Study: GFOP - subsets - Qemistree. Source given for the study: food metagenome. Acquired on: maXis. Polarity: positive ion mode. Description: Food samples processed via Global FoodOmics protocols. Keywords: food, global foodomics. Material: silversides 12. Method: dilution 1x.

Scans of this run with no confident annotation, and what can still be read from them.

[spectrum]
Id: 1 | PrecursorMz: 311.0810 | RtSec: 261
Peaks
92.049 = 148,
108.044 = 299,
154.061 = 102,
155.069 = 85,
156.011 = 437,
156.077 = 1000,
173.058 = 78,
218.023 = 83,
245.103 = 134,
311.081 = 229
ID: [M+H]+ of C12H14N4O4S, probably Sulfadimethoxine, COc1cc(NS(=O)(=O)c2ccc(N)cc2)nc(OC)n1. Estimated probability 0.79.
Peaks:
92.049: C6H6N+ (*c1ccc(N)cc1)
108.044: C6H6NO+
154.061: C6H8N3O2+ (*Nc1cc(OC)nc(OC)n1)
156.011: C6H6NO2S+ (*S(=O)(=O)c1ccc(N)cc1)
156.077: C6H10N3O2+ (*Nc1cc(OC)nc(OC)n1)
218.023: C6H8N3O4S+ (*S(=O)(=O)Nc1cc(OC)nc(OC)n1)
245.103: C12H13N4O2+ (H2O2S lost)
311.081: precursor
Chance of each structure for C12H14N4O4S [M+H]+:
Sulfadimethoxine, COc1cc(NS(=O)(=O)c2ccc(N)cc2)nc(OC)n1, p=79%
sulphamoprine, COc1cc(OC)nc(NS(=O)(=O)c2ccc(N)cc2)n1, p=9%
Sulfadoxine, COc1ncnc(NS(=O)(=O)c2ccc(N)cc2)c1OC, p=5%
other, p=7%

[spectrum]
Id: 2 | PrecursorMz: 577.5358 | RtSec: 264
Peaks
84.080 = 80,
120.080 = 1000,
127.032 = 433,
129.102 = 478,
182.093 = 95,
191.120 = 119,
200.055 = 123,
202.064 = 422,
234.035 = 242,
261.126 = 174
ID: Low-mass fragments fit 120.080 C8H10N+, 84.080 C5H10N+. Possible markers: 120.080 (phenylalanine immonium).

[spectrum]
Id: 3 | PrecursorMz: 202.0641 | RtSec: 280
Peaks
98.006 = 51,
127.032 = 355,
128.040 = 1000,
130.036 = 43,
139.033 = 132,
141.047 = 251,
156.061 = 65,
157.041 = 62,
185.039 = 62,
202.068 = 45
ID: [M+H]+ of C7H11N3O2S; best candidate, uncertain: Ovothiol A, Cn1cnc(S)c1CC(N)C(=O)O. Estimated probability 0.57.
Peaks:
98.006: C4H4NS+
127.032: C5H7N2S+ (C2H5NO2 lost)
139.033: C6H7N2S+ (CH5NO2 lost)
141.047: C6H9N2S+ (CH3NO2 lost)
Chance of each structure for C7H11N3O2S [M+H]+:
Ovothiol A, Cn1cnc(S)c1CC(N)C(=O)O, p=57%
Cn1cnc(CC(N)C(=O)O)c1S, p=6%
other, p=37%

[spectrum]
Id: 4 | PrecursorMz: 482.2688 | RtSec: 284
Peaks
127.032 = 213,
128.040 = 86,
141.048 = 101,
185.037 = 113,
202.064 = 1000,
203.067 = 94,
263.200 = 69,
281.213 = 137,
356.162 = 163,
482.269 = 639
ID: Formula candidates: C24H40N3O5S+ (98% of fragment height).

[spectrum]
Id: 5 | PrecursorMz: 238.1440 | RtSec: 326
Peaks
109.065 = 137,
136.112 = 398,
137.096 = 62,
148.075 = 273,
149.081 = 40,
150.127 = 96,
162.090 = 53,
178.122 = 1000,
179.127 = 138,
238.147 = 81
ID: C13H20NO3+; most likely C13H19NO3 as [M+H]+. No structure assigned. Estimated probability 0.85.
Peaks:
109.065: C7H9O+
136.112: C9H14N+
137.096: C9H13O+
148.075: C9H10NO+ (C4H10O2 lost)
150.127: C10H16N+ (C3H4O3 lost)
178.122: C11H16NO+ (C2H4O2 lost)

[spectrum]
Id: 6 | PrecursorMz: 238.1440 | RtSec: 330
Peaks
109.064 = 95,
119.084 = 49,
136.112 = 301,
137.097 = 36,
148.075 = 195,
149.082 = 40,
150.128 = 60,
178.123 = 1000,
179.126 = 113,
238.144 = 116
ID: C13H20NO3+; most likely C13H19NO3 as [M+H]+. No structure assigned. Estimated probability 0.89.
Peaks:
109.064: C7H9O+
136.112: C9H14N+
148.075: C9H10NO+ (C4H10O2 lost)
150.128: C10H16N+ (C3H4O3 lost)
178.123: C11H16NO+ (C2H4O2 lost)
238.144: precursor

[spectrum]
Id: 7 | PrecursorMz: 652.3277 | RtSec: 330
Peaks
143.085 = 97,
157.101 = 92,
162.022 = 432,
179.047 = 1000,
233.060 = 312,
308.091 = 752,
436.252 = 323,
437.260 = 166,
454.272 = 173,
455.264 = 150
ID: C32H50N3O9S+; most likely C32H49N3O9S as [M+H]+. No structure assigned. Estimated probability 0.82.
Peaks:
143.085: C11H11+
157.101: C12H13+
162.022: C5H8NO3S+
Chance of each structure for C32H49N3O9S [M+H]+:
CCC=CCC=CCC(O)C(C=CC=CC=CCCCCCC(=O)O)SCC(NC(=O)CCC(N)C(=O)O)C(=O)NCC(=O)O (in silico), p=11%
CCCCCCCc1ccc(CC=CC(SCC(NC(=O)CCC(N)C(=O)O)C(=O)NCC(=O)O)C(O)CCCC(=O)O)cc1, p=8%
CCC=CCC(=O)CC(C=CCC=CCC=CCCCCCC(=O)O)SCC(NC(=O)CCC(N)C(=O)O)C(=O)NCC(=O)O, p=4%
CCC=CCC=CC(CC(=O)CC=CCC=CCCCCCC(=O)O)SCC(NC(=O)CCC(N)C(=O)O)C(=O)NCC(=O)O, p=3%
other, p=74%

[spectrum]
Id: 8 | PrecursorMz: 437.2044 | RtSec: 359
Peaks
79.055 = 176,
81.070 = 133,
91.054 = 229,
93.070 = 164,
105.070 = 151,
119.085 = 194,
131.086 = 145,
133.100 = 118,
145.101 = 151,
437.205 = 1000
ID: Formula candidates: C20H29N4O7+ (92% of fragment height). Low-mass fragments fit 145.101 C11H13+, 131.086 C10H11+, 105.070 C8H9+, 93.070 C7H9+, 91.054 C7H7+, 81.070 C6H9+, 79.055 C6H7+. Possible markers: 91.054 (benzyl or tropylium).

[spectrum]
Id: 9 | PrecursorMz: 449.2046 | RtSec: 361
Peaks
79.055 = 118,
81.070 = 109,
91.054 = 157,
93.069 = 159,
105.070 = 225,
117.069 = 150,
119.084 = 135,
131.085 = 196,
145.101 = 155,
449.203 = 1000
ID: Formula candidates: C27H27F2N2O2+ (92% of fragment height). Low-mass fragments fit 145.101 C11H13+, 131.085 C10H11+, 117.069 C9H9+, 105.070 C8H9+, 93.069 C7H9+, 91.054 C7H7+, 81.070 C6H9+, 79.055 C6H7+. Possible markers: 91.054 (benzyl or tropylium).

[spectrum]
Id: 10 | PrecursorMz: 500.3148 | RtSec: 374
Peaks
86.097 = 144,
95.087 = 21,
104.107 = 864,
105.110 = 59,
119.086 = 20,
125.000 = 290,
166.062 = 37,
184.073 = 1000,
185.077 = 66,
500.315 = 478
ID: Ion formula C26H47NO6P+; adduct and structure open. Estimated probability 0.97.
Peaks:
86.097: C5H12N+
104.107: C5H14NO+
125.000: C2H6O4P+
184.073: C5H15NO4P+
500.315: precursor

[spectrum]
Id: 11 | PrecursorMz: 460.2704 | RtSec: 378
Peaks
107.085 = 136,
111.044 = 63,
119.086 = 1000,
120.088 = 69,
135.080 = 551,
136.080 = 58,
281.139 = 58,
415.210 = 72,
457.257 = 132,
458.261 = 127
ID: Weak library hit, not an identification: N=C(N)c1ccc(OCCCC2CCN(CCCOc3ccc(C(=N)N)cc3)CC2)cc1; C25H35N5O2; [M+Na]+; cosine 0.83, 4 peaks. Low-mass fragments fit 119.086 C9H11+, 107.085 C8H11+.

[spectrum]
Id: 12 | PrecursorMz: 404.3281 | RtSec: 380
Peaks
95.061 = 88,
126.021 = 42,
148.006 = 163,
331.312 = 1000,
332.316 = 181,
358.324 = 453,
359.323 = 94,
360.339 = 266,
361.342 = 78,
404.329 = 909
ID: Mass differences fit CO2 to 360.339. Low-mass fragments fit 95.061 C5H7N2+.

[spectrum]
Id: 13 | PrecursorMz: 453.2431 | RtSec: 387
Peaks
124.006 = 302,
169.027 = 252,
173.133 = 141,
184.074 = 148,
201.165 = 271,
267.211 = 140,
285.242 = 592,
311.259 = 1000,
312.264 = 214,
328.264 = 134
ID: Formula candidates: C23H37N2O5S+ (89% of fragment height). Assuming C23H37N2O5S+: main product ions: 328.264 C22H34NO+, 311.259 C19H35O3+, 285.242 C17H33O3+, 267.211 C20H27+, 201.165 C15H21+, 173.133 C13H17+, 124.006 C2H6NO3S+.

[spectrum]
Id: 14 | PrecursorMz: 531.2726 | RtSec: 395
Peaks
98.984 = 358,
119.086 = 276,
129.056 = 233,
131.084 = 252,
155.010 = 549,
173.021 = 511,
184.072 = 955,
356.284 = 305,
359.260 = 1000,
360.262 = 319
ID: Low-mass fragments fit 119.086 C9H11+.

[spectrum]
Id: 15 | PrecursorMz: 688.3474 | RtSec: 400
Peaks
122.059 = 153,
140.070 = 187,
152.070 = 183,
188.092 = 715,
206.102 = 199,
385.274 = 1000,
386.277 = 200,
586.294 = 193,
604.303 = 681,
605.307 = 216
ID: Tentatively CCC=CCC=CCC=CCC=CCC=CCC=CCCC(=O)OC(CO)COP(=O)(O)OCCNCC1(O)OCC(O)C(O)C1O or a related isomer (C33H54NO12P, [M+H]+). Estimated probability 0.51.
Peaks:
122.059: C7H8NO+
140.070: C7H10NO2+
152.070: C8H10NO2+
188.092: C8H14NO4+
206.102: C8H16NO5+
385.274: C25H37O3+
604.303: C32H47NO8P+ (CH8O4 lost)
Chance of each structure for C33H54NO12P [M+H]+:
CCC=CCC=CCC=CCC=CCC=CCC=CCCC(=O)OC(CO)COP(=O)(O)OCCNCC1(O)OCC(O)C(O)C1O, p=37%
CCC=CCC=CCC=CCC=CCC=CCC=CCCC(=O)OCC(O)COP(=O)(O)OCCNCC1(O)OCC(O)C(O)C1O, p=33%
other, p=30%

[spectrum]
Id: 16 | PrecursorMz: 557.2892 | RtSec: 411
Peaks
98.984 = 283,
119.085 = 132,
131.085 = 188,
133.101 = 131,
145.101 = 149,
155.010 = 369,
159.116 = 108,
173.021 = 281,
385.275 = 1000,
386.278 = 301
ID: Tentatively the lipid LPG 22:6 (C28H45O9P, [M+H]+). Estimated probability 0.69.
Peaks:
98.984: H4O4P+
119.085: C9H11+
131.085: C10H11+
133.101: C10H13+
145.101: C11H13+
155.010: C3H8O5P+
159.116: C12H15+
173.021: C3H10O6P+
385.275: C25H37O3+

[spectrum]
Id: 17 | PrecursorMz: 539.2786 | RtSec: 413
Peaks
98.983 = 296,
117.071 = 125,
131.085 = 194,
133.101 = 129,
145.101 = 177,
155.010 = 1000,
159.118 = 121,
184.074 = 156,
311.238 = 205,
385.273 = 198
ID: Tentatively the lipid LPG 22:6 (C28H45O9P, [M+H-H2O]+). This ion alone may not settle the call. Estimated probability 0.53.
Peaks:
98.983: H4O4P+
131.085: C10H11+
133.101: C10H13+
145.101: C11H13+
155.010: C3H8O5P+
159.118: C12H15+
184.074: C9H12O4+•
311.238: C22H31O+

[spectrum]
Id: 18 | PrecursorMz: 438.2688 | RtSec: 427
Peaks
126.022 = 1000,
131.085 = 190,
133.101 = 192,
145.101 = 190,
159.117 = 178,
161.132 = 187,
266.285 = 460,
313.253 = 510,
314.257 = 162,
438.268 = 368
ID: Tentatively the lipid FA 22:5 amide of taurine (C24H39NO4S, [M+H]+). Estimated probability 0.78.
Peaks:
126.022: C2H8NO3S+
131.085: C10H11+
133.101: C10H13+
145.101: C11H13+
159.117: C12H15+
161.132: C12H17+
266.285: C18H36N+
438.268: precursor

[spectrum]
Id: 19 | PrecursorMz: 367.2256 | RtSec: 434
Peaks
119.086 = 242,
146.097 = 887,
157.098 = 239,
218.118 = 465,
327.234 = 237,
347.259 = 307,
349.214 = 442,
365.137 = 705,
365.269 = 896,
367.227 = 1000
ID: Mass differences fit H2O to 349.214. Low-mass fragments fit 146.097 C10H12N+, 119.086 C9H11+.

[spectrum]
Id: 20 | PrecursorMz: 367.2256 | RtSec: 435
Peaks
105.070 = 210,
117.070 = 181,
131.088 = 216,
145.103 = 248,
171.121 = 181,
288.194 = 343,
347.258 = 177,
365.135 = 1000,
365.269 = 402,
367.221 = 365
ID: Ion formula probably C22H32NaO3+. This scan alone may not settle the call. Some main peaks are unassigned, so the spectrum may be mixed.

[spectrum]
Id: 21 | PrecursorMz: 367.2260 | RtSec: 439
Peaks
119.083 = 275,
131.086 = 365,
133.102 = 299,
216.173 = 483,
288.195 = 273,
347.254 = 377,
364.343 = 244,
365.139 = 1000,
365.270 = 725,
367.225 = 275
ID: C22H32NaO3+; most likely C22H32O3 as [M+Na]+. No structure assigned. This scan alone may not settle the call. Estimated probability 0.77.
Peaks:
131.086: C10H11+
133.102: C10H13+
367.225: precursor

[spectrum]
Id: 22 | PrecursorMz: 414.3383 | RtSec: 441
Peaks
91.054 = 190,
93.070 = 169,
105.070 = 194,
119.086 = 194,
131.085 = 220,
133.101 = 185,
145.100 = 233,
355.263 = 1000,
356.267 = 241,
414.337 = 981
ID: Likely the lipid FA 22:6 ester of choline (C27H44NO2, [M]+). Estimated probability 0.72.
Peaks:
91.054: C7H7+
93.070: C7H9+
105.070: C8H9+
119.086: C9H11+
131.085: C10H11+
133.101: C10H13+
145.100: C11H13+
355.263: C24H35O2+ (C3H9N lost)
414.337: precursor

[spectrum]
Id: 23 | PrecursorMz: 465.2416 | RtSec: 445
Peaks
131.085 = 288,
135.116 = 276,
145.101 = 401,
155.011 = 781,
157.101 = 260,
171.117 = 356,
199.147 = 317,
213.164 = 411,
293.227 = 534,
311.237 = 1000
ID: Low-mass fragments fit 171.117 C13H15+, 157.101 C12H13+, 145.101 C11H13+, 135.116 C10H15+, 131.085 C10H11+.

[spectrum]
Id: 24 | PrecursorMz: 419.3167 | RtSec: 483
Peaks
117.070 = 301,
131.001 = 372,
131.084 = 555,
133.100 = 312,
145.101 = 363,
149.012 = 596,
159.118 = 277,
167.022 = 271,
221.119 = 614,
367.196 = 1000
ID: C26H43O4+; most likely C26H42O4 as [M+H]+. No structure assigned. Estimated probability 0.76.
Peaks:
117.070: C9H9+
131.084: C10H11+
133.100: C10H13+
145.101: C11H13+
159.118: C12H15+

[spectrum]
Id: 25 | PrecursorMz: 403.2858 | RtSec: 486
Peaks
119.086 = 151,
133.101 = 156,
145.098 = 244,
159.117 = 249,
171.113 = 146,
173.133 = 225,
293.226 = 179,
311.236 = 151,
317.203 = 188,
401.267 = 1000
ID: Ion formula probably C25H39O4+.

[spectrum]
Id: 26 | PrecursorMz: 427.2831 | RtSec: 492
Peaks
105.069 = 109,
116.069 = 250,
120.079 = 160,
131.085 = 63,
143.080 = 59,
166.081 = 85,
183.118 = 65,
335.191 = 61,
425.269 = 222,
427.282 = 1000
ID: Ion formula probably C25H40NaO4+. This ion alone may not settle the call.

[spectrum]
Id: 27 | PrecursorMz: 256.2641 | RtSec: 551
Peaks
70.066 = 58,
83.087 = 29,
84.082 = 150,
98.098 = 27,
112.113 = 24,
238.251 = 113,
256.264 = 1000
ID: C16H34NO+; most likely C16H33NO as [M+H]+. No structure assigned.

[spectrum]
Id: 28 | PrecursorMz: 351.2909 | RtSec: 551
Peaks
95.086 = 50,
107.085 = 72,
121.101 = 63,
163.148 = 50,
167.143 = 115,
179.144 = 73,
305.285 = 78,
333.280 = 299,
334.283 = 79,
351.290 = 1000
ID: Tentatively 3,4-Dimethyl-5-pentyl-2-furanundecanoic acid, CCCCCc1oc(CCCCCCCCCCC(=O)O)c(C)c1C or a related isomer (C22H38O3, [M+H]+). Estimated probability 0.52.
Peaks:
95.086: C7H11+
107.085: C8H11+
121.101: C9H13+
163.148: C12H19+
167.143: C11H19O+
179.144: C12H19O+
305.285: C21H37O+ (CH2O2 lost)
333.280: C22H37O2+ (H2O lost)
351.290: precursor
Chance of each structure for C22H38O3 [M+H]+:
3,4-Dimethyl-5-pentyl-2-furanundecanoic acid, CCCCCc1oc(CCCCCCCCCCC(=O)O)c(C)c1C, p=41%
11-(5-hexyl-4-methylfuran-2-yl)undecanoic acid, CCCCCCc1oc(CCCCCCCCCCC(=O)O)cc1C, p=4%
other, p=55%

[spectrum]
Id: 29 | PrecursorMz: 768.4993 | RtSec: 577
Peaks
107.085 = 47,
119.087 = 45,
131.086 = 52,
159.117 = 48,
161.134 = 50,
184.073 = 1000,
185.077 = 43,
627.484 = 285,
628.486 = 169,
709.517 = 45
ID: Ion formula probably C45H71NO7P+. Estimated probability 0.60.
Peaks:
107.085: C8H11+
131.086: C10H11+
159.117: C12H15+
184.073: C5H15NO4P+
628.486: C39H67NO3P+

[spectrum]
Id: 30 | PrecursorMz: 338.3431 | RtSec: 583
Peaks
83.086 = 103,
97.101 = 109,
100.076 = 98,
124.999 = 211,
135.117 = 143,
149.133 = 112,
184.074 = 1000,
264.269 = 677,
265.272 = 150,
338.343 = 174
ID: Low-mass fragments fit 135.117 C10H15+, 100.076 C5H10NO+, 97.101 C7H13+, 83.086 C6H11+.

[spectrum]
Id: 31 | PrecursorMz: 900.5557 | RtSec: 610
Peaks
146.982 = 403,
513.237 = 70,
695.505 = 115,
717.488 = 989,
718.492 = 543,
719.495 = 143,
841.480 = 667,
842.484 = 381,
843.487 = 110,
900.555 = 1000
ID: Likely the lipid PC 44:12 (C52H80NO8P, [M+Na]+). Estimated probability 0.85.
Peaks:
146.982: C2H5NaO4P+
841.480: C49H71NaO8P+ (C3H9N lost)
842.484: C49H72NaO8P+•
900.555: precursor

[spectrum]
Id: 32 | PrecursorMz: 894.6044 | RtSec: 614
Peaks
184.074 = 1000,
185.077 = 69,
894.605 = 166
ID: Ion formula probably C53H85NO8P+.
Peaks:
184.074: C5H15NO4P+
894.605: precursor

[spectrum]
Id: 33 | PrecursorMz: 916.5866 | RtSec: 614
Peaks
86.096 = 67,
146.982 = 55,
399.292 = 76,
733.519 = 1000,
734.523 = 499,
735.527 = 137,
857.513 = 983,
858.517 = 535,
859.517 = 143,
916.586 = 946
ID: C53H84NNaO8P+; most likely C53H84NO8P as [M+Na]+. No structure assigned. Estimated probability 0.88.
Peaks:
86.096: C5H12N+
146.982: C2H5NaO4P+
857.513: C50H75NaO8P+ (C3H9N lost)
858.517: C50H76NaO8P+•
916.586: precursor

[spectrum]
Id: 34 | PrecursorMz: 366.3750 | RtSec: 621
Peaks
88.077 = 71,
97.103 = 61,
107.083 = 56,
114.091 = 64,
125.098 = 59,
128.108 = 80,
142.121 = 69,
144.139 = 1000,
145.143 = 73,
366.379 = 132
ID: Ion formula C24H48NO+; adduct and structure open. Estimated probability 0.95.
Peaks:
88.077: C4H10NO+
114.091: C6H12NO+
128.108: C7H14NO+
144.139: C8H18NO+
